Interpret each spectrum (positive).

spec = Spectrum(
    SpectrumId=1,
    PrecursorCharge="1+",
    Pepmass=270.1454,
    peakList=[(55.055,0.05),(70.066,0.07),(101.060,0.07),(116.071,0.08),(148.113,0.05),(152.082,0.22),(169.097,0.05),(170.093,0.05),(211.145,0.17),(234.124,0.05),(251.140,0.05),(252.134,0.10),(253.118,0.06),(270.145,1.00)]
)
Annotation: Ion formula probably C12H20N3O4+. Retention 0.8 min.
Annotated peaks: 270.145 C12H20N3O4+ precursor; 253.118 C12H17N2O4+ (loss of NH3); 234.124 C12H16N3O2+ (loss of 2 H2O); 211.145 C11H19N2O2+ (loss of CHNO2); 170.093 C7H12N3O2+; 169.097 C8H13N2O2+; 152.082 C7H10N3O+; 148.113 C10H14N+; 116.071 C5H10NO2+; 101.060 C5H9O2+; 70.066 C4H8N+; 55.055 C4H7+

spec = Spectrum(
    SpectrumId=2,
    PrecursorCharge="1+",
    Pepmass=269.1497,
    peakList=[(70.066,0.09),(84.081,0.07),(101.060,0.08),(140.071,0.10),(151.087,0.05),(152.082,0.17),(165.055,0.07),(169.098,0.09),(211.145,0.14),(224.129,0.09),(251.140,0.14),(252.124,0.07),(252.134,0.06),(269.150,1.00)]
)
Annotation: Ion formula probably C13H21N2O4+. This ion alone may not settle the call. Retention 0.9 min.
Annotated peaks: 269.150 C13H21N2O4+ precursor; 252.124 C13H18NO4+ (loss of NH3); 251.140 C13H19N2O3+ (loss of H2O); 224.129 C12H18NO3+ (loss of CH3NO); 211.145 C11H19N2O2+ (loss of C2H2O2); 169.098 C8H13N2O2+; 165.055 C9H9O3+; 151.087 C8H11N2O+; 140.071 C7H10NO2+; 101.060 C5H9O2+; 84.081 C5H10N+; 70.066 C4H8N+

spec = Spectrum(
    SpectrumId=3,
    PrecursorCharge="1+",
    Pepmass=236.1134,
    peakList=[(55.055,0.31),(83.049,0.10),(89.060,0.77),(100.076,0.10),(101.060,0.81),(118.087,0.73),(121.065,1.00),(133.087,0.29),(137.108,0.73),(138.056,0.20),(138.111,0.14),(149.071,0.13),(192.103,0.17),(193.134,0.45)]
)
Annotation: Ion formula probably C9H18NO6+. Retention 0.9 min.
Annotated peaks: 138.056 C7H8NO2+ (loss of C2H10O4); 133.087 C6H13O3+; 121.065 C8H9O+; 118.087 C5H12NO2+; 101.060 C5H9O2+; 100.076 C5H10NO+; 89.060 C4H9O2+; 83.049 C5H7O+; 55.055 C4H7+

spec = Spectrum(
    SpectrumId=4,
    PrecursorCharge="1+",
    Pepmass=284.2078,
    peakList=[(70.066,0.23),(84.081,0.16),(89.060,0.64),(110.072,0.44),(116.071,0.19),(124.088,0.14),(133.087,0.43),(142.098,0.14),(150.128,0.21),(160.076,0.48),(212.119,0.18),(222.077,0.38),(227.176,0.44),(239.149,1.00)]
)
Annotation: Ion formula probably C12H30NO6+. This spectrum alone may not be enough to confirm it. Retention 1.0 min.

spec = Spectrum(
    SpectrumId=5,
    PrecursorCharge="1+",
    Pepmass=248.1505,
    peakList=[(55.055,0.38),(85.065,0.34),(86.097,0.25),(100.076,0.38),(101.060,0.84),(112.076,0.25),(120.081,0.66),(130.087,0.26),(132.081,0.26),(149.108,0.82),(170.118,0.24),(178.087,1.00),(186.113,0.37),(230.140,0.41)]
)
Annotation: Ion formula probably C11H22NO5+. Retention 1.1 min.
Annotated peaks: 230.140 C11H20NO4+ (loss of H2O); 186.113 C9H16NO3+ (loss of C2H6O2); 178.087 C10H12NO2+ (loss of CH10O3); 170.118 C9H16NO2+ (loss of C2H6O3); 132.081 C9H10N+; 130.087 C6H12NO2+; 120.081 C8H10N+; 112.076 C6H10NO+; 101.060 C5H9O2+; 100.076 C5H10NO+; 86.097 C5H12N+; 85.065 C5H9O+; 55.055 C4H7+

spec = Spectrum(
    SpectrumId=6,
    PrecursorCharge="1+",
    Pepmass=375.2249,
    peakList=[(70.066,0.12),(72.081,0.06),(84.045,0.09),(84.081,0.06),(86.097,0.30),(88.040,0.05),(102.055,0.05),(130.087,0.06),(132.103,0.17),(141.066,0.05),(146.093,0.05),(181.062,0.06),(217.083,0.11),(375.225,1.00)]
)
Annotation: Ion formula probably C16H31N4O6+. This ion alone may not settle the call. Retention 1.1 min.
Annotated peaks: 375.225 C16H31N4O6+ precursor; 217.083 C8H13N2O5+; 181.062 C8H9N2O3+; 146.093 C5H12N3O2+; 141.066 C6H9N2O2+; 132.103 C6H14NO2+; 130.087 C6H12NO2+; 102.055 C4H8NO2+; 88.040 C3H6NO2+; 86.097 C5H12N+; 84.081 C5H10N+; 84.045 C4H6NO+; 72.081 C4H10N+; 70.066 C4H8N+

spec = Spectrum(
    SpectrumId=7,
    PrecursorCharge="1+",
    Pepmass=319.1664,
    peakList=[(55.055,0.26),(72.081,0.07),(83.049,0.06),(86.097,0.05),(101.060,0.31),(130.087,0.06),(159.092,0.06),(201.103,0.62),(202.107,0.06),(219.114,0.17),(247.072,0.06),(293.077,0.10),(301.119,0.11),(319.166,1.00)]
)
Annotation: By mass alone: 159.092 C10H11N2+, 130.087 C6H12NO2+, 101.060 C5H9O2+, 86.097 C5H12N+, 83.049 C5H7O+, 72.081 C4H10N+, 55.055 C4H7+. Candidate ion formulas, none certain: C17H23N2O4+ (score 0.41, explains 81%). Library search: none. Retention 1.2 min.

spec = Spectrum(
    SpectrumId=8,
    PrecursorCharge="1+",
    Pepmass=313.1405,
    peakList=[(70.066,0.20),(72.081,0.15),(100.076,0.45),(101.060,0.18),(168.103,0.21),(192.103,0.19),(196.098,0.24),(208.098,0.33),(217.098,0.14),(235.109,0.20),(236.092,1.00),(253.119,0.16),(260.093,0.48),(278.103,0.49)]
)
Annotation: Ion formula probably C14H21N2O6+. Retention 1.4 min.
Annotated peaks: 278.103 C14H16NO5+ (loss of H2O + NH3); 260.093 C14H14NO4+ (loss of 2 H2O + NH3); 253.119 C12H17N2O4+ (loss of C2H4O2); 236.092 C12H14NO4+ (loss of C2H7NO2); 235.109 C12H15N2O3+ (loss of C2H6O3); 217.098 C12H13N2O2+ (loss of C2H8O4); 208.098 C11H14NO3+; 196.098 C10H14NO3+; 192.103 C11H14NO2+; 168.103 C9H14NO2+; 101.060 C5H9O2+; 100.076 C5H10NO+; 72.081 C4H10N+; 70.066 C4H8N+

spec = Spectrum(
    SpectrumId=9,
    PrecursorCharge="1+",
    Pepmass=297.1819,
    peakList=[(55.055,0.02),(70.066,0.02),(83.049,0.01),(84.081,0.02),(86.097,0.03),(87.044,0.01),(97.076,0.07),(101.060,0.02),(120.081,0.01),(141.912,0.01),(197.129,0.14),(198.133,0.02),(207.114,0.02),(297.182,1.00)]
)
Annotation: Ion formula probably C15H25N2O4+. Retention 1.5 min.
Annotated peaks: 297.182 C15H25N2O4+ precursor; 207.114 C11H15N2O2+ (loss of C4H10O2); 197.129 C10H17N2O2+; 120.081 C8H10N+; 101.060 C5H9O2+; 97.076 C5H9N2+; 87.044 C4H7O2+; 86.097 C5H12N+; 84.081 C5H10N+; 83.049 C5H7O+; 70.066 C4H8N+; 55.055 C4H7+

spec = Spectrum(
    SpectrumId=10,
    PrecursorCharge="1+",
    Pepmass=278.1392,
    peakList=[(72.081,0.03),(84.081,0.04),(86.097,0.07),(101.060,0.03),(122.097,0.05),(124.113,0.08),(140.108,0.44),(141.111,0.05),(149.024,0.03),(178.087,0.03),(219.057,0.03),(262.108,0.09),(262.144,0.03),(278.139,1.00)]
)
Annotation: Likely formula C15H19NO4 ([M+H]+, ion C15H20NO4+). Retention 1.5 min.
Annotated peaks: 278.139 C15H20NO4+ precursor; 262.108 C14H16NO4+ (loss of CH4); 178.087 C10H12NO2+; 149.024 C8H5O3+; 140.108 C8H14NO+; 124.113 C8H14N+; 122.097 C8H12N+; 101.060 C5H9O2+; 86.097 C5H12N+; 84.081 C5H10N+; 72.081 C4H10N+

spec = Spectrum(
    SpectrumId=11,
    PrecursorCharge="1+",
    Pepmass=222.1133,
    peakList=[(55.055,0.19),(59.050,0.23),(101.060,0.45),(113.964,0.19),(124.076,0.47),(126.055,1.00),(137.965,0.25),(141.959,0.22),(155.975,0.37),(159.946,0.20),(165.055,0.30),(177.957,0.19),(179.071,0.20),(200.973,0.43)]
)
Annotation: Likely formula C12H15NO3 ([M+H]+, ion C12H16NO3+). Retention 1.7 min.
Annotated peaks: 179.071 C10H11O3+ (loss of C2H5N); 165.055 C9H9O3+ (loss of C3H7N); 126.055 C6H8NO2+ (loss of C6H8O); 124.076 C7H10NO+ (loss of C5H6O2); 101.060 C5H9O2+; 59.050 C3H7O+; 55.055 C4H7+

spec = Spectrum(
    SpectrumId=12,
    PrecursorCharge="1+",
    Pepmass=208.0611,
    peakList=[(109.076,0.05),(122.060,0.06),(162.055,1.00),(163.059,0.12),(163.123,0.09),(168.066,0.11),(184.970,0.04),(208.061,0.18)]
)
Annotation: Likely formula C10H9NO4 ([M+H]+, ion C10H10NO4+). Retention 1.8 min.
Annotated peaks: 208.061 C10H10NO4+ precursor; 162.055 C9H8NO2+ (loss of CH2O2); 122.060 C7H8NO+ (loss of C3H2O3)

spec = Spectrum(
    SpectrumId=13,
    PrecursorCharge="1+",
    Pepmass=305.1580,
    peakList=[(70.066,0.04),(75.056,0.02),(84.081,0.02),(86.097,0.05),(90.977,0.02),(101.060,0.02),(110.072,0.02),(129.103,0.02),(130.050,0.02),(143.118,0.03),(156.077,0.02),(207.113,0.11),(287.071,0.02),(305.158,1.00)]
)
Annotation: By mass alone: 156.077 C6H10N3O2+, 143.118 C7H15N2O+, 130.050 C5H8NO3+, 129.103 C6H13N2O+, 110.072 C5H8N3+, 101.060 C5H9O2+, 86.097 C5H12N+, 84.081 C5H10N+, 75.056 C2H7N2O+, 70.066 C4H8N+. Commonly read as 110.072 (histidine immonium), 86.097 (leucine or isoleucine immonium), 84.081 (lysine or pipecolate immonium), though other structures fit. No confident formula. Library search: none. Retention 1.9 min.

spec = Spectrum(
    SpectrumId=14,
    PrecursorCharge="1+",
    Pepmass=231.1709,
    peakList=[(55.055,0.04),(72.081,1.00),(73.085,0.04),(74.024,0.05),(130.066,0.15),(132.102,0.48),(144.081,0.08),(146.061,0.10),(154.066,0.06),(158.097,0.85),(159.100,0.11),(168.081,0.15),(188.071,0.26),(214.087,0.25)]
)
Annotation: Likely formula C11H22N2O3 ([M+H]+, ion C11H23N2O3+). Retention 2.0 min.

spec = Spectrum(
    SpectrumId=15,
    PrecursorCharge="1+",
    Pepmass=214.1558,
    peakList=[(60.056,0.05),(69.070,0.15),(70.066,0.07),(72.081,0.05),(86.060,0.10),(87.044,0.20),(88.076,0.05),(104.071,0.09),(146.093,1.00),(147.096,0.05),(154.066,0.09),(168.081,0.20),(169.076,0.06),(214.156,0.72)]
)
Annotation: Likely formula C10H19N3O2 ([M+H]+, ion C10H20N3O2+). Retention 2.2 min.
Annotated peaks: 214.156 C10H20N3O2+ precursor; 146.093 C5H12N3O2+ (loss of C5H8); 104.071 C4H10NO2+; 88.076 C4H10NO+; 87.044 C4H7O2+; 86.060 C4H8NO+; 72.081 C4H10N+; 70.066 C4H8N+; 69.070 C5H9+
Ranked candidates for C10H19N3O2 [M+H]+: 0.20 N-(3-carboxypropyl)-N-(3-methyl-2-butenyl) guanidine, CC(C)=CCN(CCCC(=O)O)C(=N)N; 0.10 CC(C)=CCNC(N)=NCCCC(=O)O; 0.06 CC(C)=CCOC(=O)CCCN=C(N)N (in silico); 0.64 none of these

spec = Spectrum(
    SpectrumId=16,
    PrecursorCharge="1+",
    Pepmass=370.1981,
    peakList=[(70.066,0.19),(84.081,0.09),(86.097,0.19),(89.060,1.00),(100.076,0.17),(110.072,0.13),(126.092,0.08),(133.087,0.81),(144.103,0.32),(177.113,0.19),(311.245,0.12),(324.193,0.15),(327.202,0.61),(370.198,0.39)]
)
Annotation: Ion formula probably C17H28N3O6+. Retention 2.2 min.
Annotated peaks: 370.198 C17H28N3O6+ precursor; 324.193 C16H26N3O4+ (loss of CH2O2); 177.113 C8H17O4+; 144.103 C7H14NO2+; 133.087 C6H13O3+; 126.092 C7H12NO+; 110.072 C5H8N3+; 100.076 C5H10NO+; 89.060 C4H9O2+; 86.097 C5H12N+; 84.081 C5H10N+; 70.066 C4H8N+

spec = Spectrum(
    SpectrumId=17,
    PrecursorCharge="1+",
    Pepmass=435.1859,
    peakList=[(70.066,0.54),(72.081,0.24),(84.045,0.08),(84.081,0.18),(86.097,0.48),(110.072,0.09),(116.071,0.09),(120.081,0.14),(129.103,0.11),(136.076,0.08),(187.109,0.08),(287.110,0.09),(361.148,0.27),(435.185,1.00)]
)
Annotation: By mass alone: 136.076 C8H10NO+, 129.103 C6H13N2O+, 120.081 C8H10N+, 116.071 C5H10NO2+, 110.072 C5H8N3+, 86.097 C5H12N+, 84.081 C5H10N+, 84.045 C4H6NO+, 72.081 C4H10N+, 70.066 C4H8N+. Commonly read as 136.076 (tyrosine immonium), 120.081 (phenylalanine immonium), 110.072 (histidine immonium), though other structures fit. No confident formula. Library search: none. Retention 2.2 min.

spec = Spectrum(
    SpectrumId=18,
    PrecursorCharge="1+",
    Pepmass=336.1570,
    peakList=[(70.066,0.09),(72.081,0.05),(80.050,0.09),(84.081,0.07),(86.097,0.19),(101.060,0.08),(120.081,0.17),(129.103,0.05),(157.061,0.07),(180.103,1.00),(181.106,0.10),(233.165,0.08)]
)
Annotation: By mass alone: 157.061 C6H9N2O3+, 120.081 C8H10N+, 101.060 C5H9O2+, 86.097 C5H12N+, 84.081 C5H10N+, 80.050 C5H6N+, 72.081 C4H10N+, 70.066 C4H8N+. Commonly read as 120.081 (phenylalanine immonium), 86.097 (leucine or isoleucine immonium), though other structures fit. Candidate ion formulas, none certain: C16H22N3O5+ (score 0.32, explains 97%). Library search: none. Retention 2.3 min.

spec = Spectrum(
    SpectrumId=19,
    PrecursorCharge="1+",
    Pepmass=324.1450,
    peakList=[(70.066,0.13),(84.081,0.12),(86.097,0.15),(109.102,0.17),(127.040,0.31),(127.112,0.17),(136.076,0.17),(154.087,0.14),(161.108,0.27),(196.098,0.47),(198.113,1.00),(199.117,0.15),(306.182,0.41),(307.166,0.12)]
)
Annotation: Likely formula C16H21NO6 ([M+H]+, ion C16H22NO6+). Retention 2.3 min.
Annotated peaks: 198.113 C10H16NO3+; 196.098 C10H14NO3+; 154.087 C8H12NO2+; 136.076 C8H10NO+; 127.112 C8H15O+; 127.040 C6H7O3+; 109.102 C8H13+; 86.097 C5H12N+; 84.081 C5H10N+; 70.066 C4H8N+

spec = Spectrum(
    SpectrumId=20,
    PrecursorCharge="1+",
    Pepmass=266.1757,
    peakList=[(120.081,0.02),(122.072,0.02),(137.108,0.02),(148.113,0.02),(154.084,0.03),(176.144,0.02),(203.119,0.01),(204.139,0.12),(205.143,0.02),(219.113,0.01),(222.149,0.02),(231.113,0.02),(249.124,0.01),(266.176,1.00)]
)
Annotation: Ion formula probably C15H24NO3+. This ion alone may not settle the call. Retention 2.3 min.
Annotated peaks: 266.176 C15H24NO3+ precursor; 222.149 C13H20NO2+ (loss of C2H4O); 204.139 C13H18NO+ (loss of C2H6O2); 176.144 C12H18N+ (loss of C3H6O3); 148.113 C10H14N+; 120.081 C8H10N+

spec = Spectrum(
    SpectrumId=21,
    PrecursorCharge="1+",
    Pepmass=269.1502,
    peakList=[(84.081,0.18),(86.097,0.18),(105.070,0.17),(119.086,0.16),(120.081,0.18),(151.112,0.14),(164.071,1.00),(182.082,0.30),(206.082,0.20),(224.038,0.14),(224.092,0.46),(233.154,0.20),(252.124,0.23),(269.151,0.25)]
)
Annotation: Likely formula C13H17NO4 ([M+NH4]+, ion C13H21N2O4+). Retention 2.3 min.
Annotated peaks: 269.151 C13H21N2O4+ precursor; 252.124 C13H18NO4+ (loss of NH3); 224.092 C11H14NO4+ (loss of C2H7N); 206.082 C11H12NO3+ (loss of C2H9NO); 182.082 C9H12NO3+ (loss of C4H9NO); 164.071 C9H10NO2+; 151.112 C10H15O+; 120.081 C8H10N+; 119.086 C9H11+; 105.070 C8H9+; 86.097 C5H12N+; 84.081 C5H10N+

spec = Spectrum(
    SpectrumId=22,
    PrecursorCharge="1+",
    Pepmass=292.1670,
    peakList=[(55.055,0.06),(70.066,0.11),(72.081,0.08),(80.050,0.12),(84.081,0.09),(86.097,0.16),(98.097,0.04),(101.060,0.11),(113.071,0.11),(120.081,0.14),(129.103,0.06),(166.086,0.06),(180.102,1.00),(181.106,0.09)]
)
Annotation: Ion formula probably C15H22N3O3+. Retention 2.4 min.
Annotated peaks: 180.102 C10H14NO2+; 166.086 C9H12NO2+; 129.103 C6H13N2O+; 120.081 C8H10N+; 113.071 C5H9N2O+; 101.060 C5H9O2+; 98.097 C6H12N+; 86.097 C5H12N+; 84.081 C5H10N+; 80.050 C5H6N+; 72.081 C4H10N+; 70.066 C4H8N+; 55.055 C4H7+

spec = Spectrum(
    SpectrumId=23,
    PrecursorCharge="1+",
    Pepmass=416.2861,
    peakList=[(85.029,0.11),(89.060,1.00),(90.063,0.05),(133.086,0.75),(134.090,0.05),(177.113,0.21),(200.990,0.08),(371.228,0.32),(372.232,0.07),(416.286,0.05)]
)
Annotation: Likely formula C18H38O9 ([M+NH4]+, ion C18H42NO9+). Likely class: Organooxygen compounds. Retention 2.4 min.
Annotated peaks: 416.286 C18H42NO9+ precursor; 371.228 C16H35O9+ (loss of C2H7N); 177.113 C8H17O4+; 133.086 C6H13O3+; 89.060 C4H9O2+; 85.029 C4H5O2+
Ranked candidates for C18H38O9 [M+NH4]+: 0.41 3,6,9,12,15,18,21,24-octaoxahexacosan-1-ol, CCOCCOCCOCCOCCOCCOCCOCCOCCO; 0.59 none of these

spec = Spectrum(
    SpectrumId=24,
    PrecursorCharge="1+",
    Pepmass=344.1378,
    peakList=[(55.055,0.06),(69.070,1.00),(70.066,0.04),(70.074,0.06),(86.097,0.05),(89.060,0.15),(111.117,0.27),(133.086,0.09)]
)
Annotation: By mass alone: 133.086 C6H13O3+, 111.117 C8H15+, 89.060 C4H9O2+, 86.097 C5H12N+, 69.070 C5H9+, 55.055 C4H7+. Candidate ion formulas, none certain: C12H26NO8S+ (score 0.23, explains 81%). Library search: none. Retention 2.4 min.

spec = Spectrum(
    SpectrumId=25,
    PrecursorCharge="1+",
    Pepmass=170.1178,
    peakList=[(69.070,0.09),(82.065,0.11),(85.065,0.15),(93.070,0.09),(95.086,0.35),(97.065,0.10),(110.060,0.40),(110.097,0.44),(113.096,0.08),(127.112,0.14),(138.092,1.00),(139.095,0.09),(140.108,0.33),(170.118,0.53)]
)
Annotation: Likely formula C9H15NO2 ([M+H]+, ion C9H16NO2+). Retention 2.5 min.
Annotated peaks: 170.118 C9H16NO2+ precursor; 140.108 C8H14NO+ (loss of CH2O); 138.092 C8H12NO+ (loss of CH4O); 127.112 C8H15O+ (loss of HNCO); 113.096 C7H13O+ (loss of C2H3NO); 110.097 C7H12N+ (loss of C2H4O2); 110.060 C6H8NO+ (loss of C3H8O); 97.065 C6H9O+ (loss of C3H7NO); 95.086 C7H11+ (loss of C2H5NO2); 93.070 C7H9+ (loss of C2H7NO2); 85.065 C5H9O+ (loss of C4H7NO); 82.065 C5H8N+ (loss of C4H8O2); 69.070 C5H9+

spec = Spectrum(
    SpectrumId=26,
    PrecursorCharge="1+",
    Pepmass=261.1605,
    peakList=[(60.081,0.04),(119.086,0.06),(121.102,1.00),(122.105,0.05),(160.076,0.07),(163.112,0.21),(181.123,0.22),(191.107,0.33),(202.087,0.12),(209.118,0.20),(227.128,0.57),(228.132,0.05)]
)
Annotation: Ion formula probably C15H21N2O2+. This ion alone may not settle the call. Retention 2.6 min.
Annotated peaks: 202.087 C12H12NO2+ (loss of C3H9N); 191.107 C12H15O2+ (loss of C3H6N2); 181.123 C11H17O2+ (loss of C4H4N2); 163.112 C11H15O+ (loss of C4H6N2O); 160.076 C10H10NO+; 121.102 C9H13+; 119.086 C9H11+; 60.081 C3H10N+

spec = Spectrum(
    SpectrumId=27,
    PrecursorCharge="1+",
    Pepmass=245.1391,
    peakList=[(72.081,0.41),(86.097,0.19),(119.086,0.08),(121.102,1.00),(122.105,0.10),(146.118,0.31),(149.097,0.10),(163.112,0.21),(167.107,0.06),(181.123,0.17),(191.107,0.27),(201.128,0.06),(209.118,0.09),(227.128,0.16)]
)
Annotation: Precursor loses H2O to 227.128, 3 H2O to 191.107, CH2O2 + H2O to 181.123. By mass alone: 121.102 C9H13+, 86.097 C5H12N+, 72.081 C4H10N+. Commonly read as 86.097 (leucine or isoleucine immonium), though other structures fit. No confident formula. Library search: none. Retention 2.6 min.

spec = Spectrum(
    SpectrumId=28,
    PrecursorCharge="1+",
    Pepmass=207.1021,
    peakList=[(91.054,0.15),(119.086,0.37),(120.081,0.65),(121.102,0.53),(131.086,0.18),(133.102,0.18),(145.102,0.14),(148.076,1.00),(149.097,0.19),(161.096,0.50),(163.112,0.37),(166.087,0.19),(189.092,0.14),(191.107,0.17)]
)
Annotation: Precursor loses CO2 to 163.112, CH2O2 to 161.096, C2H2O3 to 133.102, C3H2O3 to 121.102. By mass alone: 163.112 C11H15O+, 149.097 C10H13O+, 145.102 C11H13+, 133.102 C10H13+, 131.086 C10H11+, 121.102 C9H13+, 119.086 C9H11+, 91.054 C7H7+. No confident formula. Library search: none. Retention 2.7 min.

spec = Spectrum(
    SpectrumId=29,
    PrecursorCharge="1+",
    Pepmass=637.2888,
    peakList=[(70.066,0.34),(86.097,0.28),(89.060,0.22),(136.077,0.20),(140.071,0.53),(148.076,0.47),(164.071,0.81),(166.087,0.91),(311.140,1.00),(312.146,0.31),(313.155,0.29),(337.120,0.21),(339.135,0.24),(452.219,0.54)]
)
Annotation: Ion formula probably C33H41N4O9+. Retention 2.9 min.
Annotated peaks: 452.219 C25H30N3O5+; 339.135 C19H19N2O4+; 337.120 C19H17N2O4+; 313.155 C18H21N2O3+; 311.140 C18H19N2O3+; 166.087 C9H12NO2+; 164.071 C9H10NO2+; 148.076 C9H10NO+; 140.071 C7H10NO2+; 136.077 C8H10NO+; 86.097 C5H12N+; 70.066 C4H8N+

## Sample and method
Sample origin: Homo sapiens
Mass spectrometer: Q Exactive
This injection: material: feces; extract: methanol-water (1:1); treatment: vegan diet; material form: aqueous; method: Q Exactive, C18 reverse phase, positive mode
Study: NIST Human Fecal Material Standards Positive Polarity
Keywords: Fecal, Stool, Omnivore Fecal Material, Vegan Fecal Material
